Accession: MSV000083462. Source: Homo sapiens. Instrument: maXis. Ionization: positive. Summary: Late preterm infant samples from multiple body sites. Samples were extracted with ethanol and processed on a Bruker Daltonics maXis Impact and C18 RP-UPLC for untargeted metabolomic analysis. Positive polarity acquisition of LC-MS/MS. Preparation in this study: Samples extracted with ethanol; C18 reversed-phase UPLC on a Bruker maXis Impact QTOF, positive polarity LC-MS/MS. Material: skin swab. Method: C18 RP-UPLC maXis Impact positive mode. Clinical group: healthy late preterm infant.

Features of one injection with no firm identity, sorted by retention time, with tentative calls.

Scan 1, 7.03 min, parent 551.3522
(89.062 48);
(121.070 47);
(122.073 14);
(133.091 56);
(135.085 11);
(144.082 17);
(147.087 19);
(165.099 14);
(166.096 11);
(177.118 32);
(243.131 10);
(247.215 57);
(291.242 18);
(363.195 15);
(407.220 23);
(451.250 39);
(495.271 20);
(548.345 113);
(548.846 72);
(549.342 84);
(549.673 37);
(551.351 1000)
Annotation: Best ion formula, uncertain: C29H52NaO8+. This ion alone may not settle the call.

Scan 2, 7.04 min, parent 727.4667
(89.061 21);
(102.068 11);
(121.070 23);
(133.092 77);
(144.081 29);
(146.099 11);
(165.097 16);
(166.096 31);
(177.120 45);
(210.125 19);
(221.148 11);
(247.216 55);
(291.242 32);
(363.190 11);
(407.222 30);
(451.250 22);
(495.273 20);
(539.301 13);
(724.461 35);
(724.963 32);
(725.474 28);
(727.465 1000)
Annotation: Small ions: 89.061 C4H9O2+. Commonly read as 89.061 (polyethylene glycol unit), though other structures fit.

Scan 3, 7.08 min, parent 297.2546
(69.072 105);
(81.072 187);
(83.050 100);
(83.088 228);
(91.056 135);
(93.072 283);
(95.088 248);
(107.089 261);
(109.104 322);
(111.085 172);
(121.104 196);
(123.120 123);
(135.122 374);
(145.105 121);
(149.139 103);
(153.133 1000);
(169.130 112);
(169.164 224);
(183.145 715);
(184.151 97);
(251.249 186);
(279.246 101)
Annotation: Losses from the precursor: H2O to 279.246, CH2O2 to 251.249. Small ions: 81.072 C6H9+, 69.072 C5H9+.

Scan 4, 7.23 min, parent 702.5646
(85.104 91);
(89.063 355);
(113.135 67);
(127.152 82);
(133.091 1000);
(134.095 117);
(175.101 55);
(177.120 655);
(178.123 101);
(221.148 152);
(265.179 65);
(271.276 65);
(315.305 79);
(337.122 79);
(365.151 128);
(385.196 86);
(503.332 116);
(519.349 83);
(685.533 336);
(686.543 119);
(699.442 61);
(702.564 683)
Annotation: Losses from the precursor: NH3 to 685.533.

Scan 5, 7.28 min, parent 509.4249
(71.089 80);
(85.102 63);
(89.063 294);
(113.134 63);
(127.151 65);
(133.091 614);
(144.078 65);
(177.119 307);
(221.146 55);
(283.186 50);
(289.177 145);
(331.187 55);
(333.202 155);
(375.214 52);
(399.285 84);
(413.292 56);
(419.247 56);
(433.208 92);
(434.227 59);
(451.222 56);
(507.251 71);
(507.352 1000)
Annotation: Small ions: 113.134 C8H17+, 85.102 C6H13+.

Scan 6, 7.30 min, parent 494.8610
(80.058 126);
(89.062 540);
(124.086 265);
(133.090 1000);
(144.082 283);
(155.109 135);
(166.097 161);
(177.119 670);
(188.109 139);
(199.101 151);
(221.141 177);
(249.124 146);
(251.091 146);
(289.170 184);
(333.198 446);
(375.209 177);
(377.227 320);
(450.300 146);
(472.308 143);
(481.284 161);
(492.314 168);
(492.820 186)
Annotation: Small ions: 155.109 C9H15O2+, 144.082 C10H10N+.

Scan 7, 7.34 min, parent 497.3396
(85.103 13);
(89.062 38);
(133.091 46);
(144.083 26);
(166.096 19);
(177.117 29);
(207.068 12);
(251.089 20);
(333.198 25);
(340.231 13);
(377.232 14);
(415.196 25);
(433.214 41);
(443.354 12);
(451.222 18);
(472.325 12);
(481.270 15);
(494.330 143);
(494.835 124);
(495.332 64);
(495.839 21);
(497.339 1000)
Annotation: Small ions: 89.062 C4H9O2+, 85.103 C6H13+. Commonly read as 89.062 (polyethylene glycol unit), though other structures fit.

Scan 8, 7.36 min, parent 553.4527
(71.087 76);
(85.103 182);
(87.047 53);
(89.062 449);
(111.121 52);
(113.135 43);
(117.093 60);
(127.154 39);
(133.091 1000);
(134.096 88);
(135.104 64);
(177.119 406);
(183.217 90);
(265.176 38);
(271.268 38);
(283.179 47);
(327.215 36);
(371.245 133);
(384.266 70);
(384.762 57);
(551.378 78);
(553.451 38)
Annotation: Small ions: 117.093 C6H13O2+, 85.103 C6H13+, 71.087 C5H11+.

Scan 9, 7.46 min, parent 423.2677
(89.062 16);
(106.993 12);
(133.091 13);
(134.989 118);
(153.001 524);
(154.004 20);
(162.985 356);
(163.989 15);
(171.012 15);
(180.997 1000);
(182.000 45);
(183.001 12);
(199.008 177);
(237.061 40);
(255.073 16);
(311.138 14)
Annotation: Candidate ion formulas, none certain: C23H39N2O3S+ (89% of fragment height).

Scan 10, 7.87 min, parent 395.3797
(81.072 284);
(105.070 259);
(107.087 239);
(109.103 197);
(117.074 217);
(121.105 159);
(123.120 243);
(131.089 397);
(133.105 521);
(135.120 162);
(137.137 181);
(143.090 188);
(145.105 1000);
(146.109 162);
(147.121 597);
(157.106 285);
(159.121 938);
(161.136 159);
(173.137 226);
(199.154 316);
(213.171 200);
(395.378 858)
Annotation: Small ions: 109.103 C8H13+, 107.087 C8H11+, 81.072 C6H9+.

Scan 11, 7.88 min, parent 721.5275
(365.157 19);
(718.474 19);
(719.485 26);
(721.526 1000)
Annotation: Best ion formula, uncertain: C40H74NaO9+. This ion alone may not settle the call.

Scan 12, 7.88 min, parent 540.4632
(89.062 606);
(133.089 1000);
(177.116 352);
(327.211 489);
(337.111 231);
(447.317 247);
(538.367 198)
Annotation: Best ion formula, uncertain: C32H62NO5+. A better scan would help confirm this. Some main peaks are unassigned, so the spectrum may be mixed.

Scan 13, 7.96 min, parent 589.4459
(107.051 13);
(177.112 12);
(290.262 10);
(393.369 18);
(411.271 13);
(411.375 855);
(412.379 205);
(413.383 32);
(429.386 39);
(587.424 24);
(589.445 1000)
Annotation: Candidate ion formulas, none certain: C31H61N2O8+ (95% of fragment height).

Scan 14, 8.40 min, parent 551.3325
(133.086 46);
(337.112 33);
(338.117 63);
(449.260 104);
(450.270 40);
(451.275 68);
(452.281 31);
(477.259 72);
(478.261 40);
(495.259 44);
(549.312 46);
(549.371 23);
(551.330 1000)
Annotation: Best ion formula, uncertain: C33H44FN2O4+. A better scan would help confirm this.
Possible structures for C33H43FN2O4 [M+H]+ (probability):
  Cc1nc2c(cc(C3CCC(C)(C)CC3)n2C)c(-c2cc(F)c3c(c2C)CCCO3)c1C(OC(C)(C)C)C(=O)O (27%)
  not listed (73%)
Peak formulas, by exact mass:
  551.330: C33H44FN2O4+ (precursor)
  477.259: C29H34FN2O3+ (loss of C4H10O)
  338.117: C20H17FNO3+

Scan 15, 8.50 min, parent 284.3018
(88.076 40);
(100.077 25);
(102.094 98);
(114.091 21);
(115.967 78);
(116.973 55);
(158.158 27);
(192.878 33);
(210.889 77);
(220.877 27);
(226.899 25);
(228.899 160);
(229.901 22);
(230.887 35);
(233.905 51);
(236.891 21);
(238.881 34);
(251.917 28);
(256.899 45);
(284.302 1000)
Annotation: Likely inorganic or metal-containing ion.

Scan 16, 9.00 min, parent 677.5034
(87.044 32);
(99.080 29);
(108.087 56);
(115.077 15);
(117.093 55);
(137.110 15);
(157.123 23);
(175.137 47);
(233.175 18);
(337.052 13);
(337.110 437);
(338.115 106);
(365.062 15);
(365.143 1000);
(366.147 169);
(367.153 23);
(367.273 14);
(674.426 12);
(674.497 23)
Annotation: Best ion formula, uncertain: C37H70N2NaO7+. A better scan would help confirm this.

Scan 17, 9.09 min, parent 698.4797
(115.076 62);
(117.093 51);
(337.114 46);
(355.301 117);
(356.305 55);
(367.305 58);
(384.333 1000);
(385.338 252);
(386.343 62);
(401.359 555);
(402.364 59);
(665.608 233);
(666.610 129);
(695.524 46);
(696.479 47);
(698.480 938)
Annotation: Best ion formula, uncertain: C38H69NO8P+. A better scan would help confirm this.

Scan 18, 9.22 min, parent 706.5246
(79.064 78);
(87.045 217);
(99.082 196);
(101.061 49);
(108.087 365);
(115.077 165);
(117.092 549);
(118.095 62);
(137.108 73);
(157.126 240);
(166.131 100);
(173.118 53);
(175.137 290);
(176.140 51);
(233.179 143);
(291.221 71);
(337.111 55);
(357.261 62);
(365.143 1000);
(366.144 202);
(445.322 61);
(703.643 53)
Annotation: Small ions: 115.077 C6H11O2+, 87.045 C4H7O2+.

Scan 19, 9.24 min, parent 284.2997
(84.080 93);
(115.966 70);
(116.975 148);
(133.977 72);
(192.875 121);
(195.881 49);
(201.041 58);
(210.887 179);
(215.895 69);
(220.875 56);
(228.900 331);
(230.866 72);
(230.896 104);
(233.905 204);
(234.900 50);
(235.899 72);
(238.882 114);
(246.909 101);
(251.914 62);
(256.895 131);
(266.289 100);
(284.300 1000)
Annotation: Likely inorganic or metal-containing ion.

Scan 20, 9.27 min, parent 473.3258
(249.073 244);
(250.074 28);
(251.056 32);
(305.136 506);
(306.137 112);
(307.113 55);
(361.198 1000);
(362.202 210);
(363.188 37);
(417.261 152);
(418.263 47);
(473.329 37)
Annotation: Losses from the precursor: C4H8 to 417.261. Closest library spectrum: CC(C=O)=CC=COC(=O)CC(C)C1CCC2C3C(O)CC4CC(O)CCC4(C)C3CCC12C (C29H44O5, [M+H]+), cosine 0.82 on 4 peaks; too weak to name it.

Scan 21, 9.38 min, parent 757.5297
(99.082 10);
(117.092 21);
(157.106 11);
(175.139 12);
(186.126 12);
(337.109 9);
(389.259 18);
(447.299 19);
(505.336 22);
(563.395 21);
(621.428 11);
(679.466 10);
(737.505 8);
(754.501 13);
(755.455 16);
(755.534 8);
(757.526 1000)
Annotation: Best ion formula, uncertain: C42H75N2NaO6P+. This ion alone may not settle the call.
Peak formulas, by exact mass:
  757.526: C42H75N2NaO6P+ (precursor)
  186.126: C11H17NNa+
  117.092: C6H13O2+
  99.082: C6H11O+

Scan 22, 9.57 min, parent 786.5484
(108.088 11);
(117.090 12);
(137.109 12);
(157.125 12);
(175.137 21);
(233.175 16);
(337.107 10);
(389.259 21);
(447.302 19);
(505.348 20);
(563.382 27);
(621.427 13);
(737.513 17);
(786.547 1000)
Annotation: Tentatively the lipid PC O-36:6 (C44H78NO7P, [M+Na]+). This ion alone may not settle the call.
Peak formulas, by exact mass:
  786.547: C44H78NNaO7P+ (precursor)
  233.175: C12H25O4+
  117.090: C6H13O2+
